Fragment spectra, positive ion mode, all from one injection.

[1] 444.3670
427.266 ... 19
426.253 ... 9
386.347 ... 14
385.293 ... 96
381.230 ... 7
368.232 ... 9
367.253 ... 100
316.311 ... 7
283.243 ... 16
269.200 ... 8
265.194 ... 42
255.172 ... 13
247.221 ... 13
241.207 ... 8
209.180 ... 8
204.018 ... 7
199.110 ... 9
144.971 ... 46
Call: Tentative composition C25H50NO5+. Eluted at 1185 s.

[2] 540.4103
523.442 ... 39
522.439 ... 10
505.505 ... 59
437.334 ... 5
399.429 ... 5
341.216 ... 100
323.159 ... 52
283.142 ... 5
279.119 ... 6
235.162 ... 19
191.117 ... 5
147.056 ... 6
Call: The ion is C27H58NO9+. A better scan would help confirm this. Some main peaks are unassigned, so the spectrum may be mixed. Eluted at 1188 s.

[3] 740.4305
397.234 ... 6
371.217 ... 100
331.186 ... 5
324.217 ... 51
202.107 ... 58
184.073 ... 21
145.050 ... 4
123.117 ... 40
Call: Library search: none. Candidate ion formulas, none certain: C35H67NO13P+ (score 0.09, explains 100%). Small ions: 123.117 C9H15+. Eluted at 1221 s.

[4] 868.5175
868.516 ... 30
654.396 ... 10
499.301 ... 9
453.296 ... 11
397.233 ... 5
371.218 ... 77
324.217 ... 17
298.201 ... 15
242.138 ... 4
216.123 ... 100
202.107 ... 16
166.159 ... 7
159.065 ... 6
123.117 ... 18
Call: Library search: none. No confident formula. Small ions: 166.159 C11H20N+, 123.117 C9H15+. Eluted at 1222 s.

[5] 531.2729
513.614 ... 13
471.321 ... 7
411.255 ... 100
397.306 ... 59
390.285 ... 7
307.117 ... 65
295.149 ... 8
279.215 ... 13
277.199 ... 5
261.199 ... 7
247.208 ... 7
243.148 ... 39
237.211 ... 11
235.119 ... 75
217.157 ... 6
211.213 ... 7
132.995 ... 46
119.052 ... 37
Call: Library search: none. Candidate ion formulas, none certain: C25H43N2O8S+ (score 0.09, explains 81%). Eluted at 1257 s.

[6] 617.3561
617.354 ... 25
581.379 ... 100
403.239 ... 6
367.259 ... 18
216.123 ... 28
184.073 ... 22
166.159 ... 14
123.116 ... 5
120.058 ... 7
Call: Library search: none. No confident formula. Neutral losses: HCl to 581.379. Small ions: 166.159 C11H20N+. Eluted at 1294 s.

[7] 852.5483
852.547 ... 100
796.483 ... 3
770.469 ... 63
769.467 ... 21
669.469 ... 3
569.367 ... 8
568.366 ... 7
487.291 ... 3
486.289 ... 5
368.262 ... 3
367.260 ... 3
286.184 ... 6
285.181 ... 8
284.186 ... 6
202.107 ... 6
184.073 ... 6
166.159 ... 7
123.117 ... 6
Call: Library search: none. No confident formula. Small ions: 166.159 C11H20N+, 123.117 C9H15+. Eluted at 1317 s.

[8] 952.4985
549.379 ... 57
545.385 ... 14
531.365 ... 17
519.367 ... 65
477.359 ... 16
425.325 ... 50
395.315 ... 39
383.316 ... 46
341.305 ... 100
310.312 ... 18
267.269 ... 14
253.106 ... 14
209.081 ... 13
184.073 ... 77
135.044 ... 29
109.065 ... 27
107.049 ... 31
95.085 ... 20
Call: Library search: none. No confident formula. Small ions: 95.085 C7H11+. Eluted at 1365 s.

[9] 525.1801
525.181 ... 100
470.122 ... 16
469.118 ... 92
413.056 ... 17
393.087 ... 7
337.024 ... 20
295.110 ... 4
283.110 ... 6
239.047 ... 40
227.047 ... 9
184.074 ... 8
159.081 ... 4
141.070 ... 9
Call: Ion C25H35O8P2+, likely [M+H]+ of C25H34O8P2; structure open. Eluted at 1391 s.
Annotated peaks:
  525.181: C25H35O8P2+ (precursor)
  469.118: C21H27O8P2+ (loss of C4H8)
  413.056: C17H19O8P2+
  337.024: C11H15O8P2+
  295.110: C15H20O4P+
  283.110: C14H20O4P+
  239.047: C11H12O4P+
  227.047: C10H12O4P+
  159.081: C11H11O+
  141.070: C11H9+
Possible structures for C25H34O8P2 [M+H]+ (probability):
  CC(C)(C)c1ccc(OP2(=O)OCC3(CO2)COP(=O)(Oc2ccc(C(C)(C)C)cc2)OC3)cc1 (in silico), p=0.12
  CC(C)(C)c1ccccc1OP1(=O)OCC2(CO1)COP(=O)(Oc1ccccc1C(C)(C)C)OC2 (in silico), p=0.05
  something else, p=0.83

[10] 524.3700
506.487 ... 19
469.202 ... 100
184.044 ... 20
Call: The ion is C26H55NO7P+. Some main peaks are unassigned, so the spectrum may be mixed. Eluted at 1396 s.

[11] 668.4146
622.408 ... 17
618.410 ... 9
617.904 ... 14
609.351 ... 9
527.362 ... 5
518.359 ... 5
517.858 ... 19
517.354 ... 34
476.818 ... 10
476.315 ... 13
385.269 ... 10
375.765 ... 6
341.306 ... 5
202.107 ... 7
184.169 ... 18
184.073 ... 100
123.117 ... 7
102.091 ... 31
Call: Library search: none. Candidate ion formulas, none certain: C39H58NO8+ (score 0.53, explains 67%). If right, neutral C39H57NO8, [M+H]+. Under C39H58NO8+: fragment formulas: 622.408 C38H56NO6+, 476.315 C31H42NO3+, 341.306 C21H41O3+, 202.107 C9H16NO4+, 184.169 C11H22NO+, 123.117 C9H15+, 102.091 C5H12NO+. Neutral losses: CH2O2 to 622.408. Eluted at 1426 s.

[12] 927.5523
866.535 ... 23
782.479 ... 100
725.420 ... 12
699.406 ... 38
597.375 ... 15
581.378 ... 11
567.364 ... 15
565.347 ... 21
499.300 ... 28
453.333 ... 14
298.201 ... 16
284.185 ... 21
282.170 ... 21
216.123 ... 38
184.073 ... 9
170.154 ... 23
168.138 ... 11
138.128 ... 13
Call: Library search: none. No confident formula. Small ions: 170.154 C10H20NO+, 138.128 C9H16N+. Eluted at 1459 s.

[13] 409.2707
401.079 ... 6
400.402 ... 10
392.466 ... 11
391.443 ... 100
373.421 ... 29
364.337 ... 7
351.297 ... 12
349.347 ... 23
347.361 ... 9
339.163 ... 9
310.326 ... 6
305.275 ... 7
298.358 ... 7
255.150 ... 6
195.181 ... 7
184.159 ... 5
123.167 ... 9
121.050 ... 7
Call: Tentative composition C25H38NaO3+. This ion alone may not settle the call. Some main peaks are unassigned, so the spectrum may be mixed. Eluted at 1497 s.

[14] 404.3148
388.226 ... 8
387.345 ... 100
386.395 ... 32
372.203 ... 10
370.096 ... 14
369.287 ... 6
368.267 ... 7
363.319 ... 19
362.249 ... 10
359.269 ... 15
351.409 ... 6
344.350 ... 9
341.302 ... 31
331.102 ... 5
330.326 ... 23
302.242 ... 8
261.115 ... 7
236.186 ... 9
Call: Tentative composition C25H42NO3+. Some main peaks are unassigned, so the spectrum may be mixed. Eluted at 1503 s.

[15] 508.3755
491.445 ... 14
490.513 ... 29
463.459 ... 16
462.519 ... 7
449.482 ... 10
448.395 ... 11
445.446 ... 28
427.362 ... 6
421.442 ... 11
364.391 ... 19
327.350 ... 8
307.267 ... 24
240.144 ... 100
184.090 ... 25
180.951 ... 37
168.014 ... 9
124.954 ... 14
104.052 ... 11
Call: Tentative composition C26H55NO6P+. Eluted at 1576 s.

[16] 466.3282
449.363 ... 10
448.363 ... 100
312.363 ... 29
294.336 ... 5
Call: The ion is C23H49NO6P+. A better scan would help confirm this. Some main peaks are unassigned, so the spectrum may be mixed. Eluted at 1649 s.

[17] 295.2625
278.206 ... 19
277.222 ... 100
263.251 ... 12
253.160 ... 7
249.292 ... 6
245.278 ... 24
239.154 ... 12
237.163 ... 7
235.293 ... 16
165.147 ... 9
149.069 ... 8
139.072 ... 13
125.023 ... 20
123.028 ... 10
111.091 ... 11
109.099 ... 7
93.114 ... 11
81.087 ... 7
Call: The ion is C19H35O2+. A better scan would help confirm this. Some main peaks are unassigned, so the spectrum may be mixed. Eluted at 1659 s.

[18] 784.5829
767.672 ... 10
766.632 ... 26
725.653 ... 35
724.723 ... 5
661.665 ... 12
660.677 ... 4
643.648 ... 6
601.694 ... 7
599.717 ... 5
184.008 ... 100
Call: Tentative composition C44H83NO8P+. Eluted at 1677 s.

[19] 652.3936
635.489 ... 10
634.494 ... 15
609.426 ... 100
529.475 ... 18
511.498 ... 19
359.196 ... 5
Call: The ion is C33H60NNaO8P+. A better scan would help confirm this. Eluted at 1731 s.

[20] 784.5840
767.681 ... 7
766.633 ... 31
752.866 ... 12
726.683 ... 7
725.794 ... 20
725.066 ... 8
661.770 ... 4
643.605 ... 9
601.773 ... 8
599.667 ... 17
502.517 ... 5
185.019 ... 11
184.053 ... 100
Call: Tentative composition C44H83NO8P+. Eluted at 1735 s.

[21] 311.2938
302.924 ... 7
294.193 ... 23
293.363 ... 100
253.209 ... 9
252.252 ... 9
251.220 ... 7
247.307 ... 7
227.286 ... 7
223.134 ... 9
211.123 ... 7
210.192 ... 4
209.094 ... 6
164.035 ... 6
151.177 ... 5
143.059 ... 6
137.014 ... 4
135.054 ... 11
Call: Tentative composition C20H39O2+. Some main peaks are unassigned, so the spectrum may be mixed. Eluted at 1738 s.

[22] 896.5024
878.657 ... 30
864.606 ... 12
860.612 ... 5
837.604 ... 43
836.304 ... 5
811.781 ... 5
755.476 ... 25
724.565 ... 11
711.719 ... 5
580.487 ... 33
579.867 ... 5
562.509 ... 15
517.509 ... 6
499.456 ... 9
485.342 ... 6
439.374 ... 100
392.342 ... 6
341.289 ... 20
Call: Tentative composition C48H76NNaO11P+. Eluted at 1748 s.
Annotated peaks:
  439.374: C25H52NaO4+

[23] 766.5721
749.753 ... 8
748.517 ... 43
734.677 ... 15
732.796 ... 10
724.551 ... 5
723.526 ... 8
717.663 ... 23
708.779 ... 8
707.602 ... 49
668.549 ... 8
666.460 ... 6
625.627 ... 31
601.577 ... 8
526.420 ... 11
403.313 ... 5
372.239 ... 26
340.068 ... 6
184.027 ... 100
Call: A weak lead: PC 36:3, C44H82NO8P, [M+H-H2O]+. Eluted at 1785 s.

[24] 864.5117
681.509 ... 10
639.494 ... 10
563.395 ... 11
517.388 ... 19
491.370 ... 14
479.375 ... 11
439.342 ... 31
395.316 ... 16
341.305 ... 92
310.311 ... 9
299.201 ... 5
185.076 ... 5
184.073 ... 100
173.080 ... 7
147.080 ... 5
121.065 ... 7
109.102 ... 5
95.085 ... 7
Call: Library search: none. No confident formula. Small ions: 121.065 C8H9O+, 109.102 C8H13+, 95.085 C7H11+. Eluted at 1849 s.

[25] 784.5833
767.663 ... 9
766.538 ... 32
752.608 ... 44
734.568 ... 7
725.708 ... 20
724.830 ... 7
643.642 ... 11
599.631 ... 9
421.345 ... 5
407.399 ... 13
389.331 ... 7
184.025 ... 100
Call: Tentative composition C44H83NO8P+. Eluted at 1863 s.

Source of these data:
Species: Papio anubis
Mass spectrometer: LTQ Orbitrap Velos (Thermo Scientific)
Material: fetal cardiac tissue
Project: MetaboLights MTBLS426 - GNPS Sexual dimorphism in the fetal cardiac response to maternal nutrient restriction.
